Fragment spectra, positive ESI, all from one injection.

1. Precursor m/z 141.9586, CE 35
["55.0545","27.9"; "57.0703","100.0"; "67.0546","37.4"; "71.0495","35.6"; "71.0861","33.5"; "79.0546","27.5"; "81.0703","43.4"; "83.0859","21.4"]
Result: Unknown. Eluted at 13.8 min.

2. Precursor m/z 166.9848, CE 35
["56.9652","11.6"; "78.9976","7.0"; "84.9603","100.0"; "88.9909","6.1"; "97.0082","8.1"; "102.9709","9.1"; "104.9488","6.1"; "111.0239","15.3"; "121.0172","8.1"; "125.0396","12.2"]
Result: Likely inorganic or metal-containing ion. Confidence 0.80. The spectrum may be mixed. Eluted at 12.2 min.

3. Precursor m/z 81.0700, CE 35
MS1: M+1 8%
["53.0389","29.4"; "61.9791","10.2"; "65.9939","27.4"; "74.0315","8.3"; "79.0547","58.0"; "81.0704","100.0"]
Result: Best ion formula, uncertain: C6H9+. Possibly formed in the source. Eluted at 12.0 min.

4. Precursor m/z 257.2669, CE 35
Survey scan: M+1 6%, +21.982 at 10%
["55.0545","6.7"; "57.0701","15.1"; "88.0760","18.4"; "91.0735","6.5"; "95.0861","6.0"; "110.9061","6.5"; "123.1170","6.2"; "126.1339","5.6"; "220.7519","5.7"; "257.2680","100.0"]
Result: [M+H]+ of C16H33NO; probably Palmitamide, CCCCCCCCCCCCCCCC(N)=O or a near isomer. Class: Fatty Acyls. The selected precursor is its M+1 isotope peak. Confidence 0.82. Eluted at 11.5 min.

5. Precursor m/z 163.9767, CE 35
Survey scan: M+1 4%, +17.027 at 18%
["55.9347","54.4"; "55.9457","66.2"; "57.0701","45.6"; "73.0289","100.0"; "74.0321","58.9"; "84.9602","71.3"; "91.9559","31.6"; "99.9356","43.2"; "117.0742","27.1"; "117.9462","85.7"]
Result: Probably not a sample metabolite as such: iron adduct ion, FeC3H8O4+. This scan alone may not settle the call. Confidence 0.83. Eluted at 12.0 min.

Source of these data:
Organism or sample type: Vibrio cholerae
Mass spectrometer: Thermo Fusion Orbitrap
Material: bacterial cells
Method: rp pos
Strain: N16961 background
Genotype: wild type
Run details: sample source: Bacterial origin
Title: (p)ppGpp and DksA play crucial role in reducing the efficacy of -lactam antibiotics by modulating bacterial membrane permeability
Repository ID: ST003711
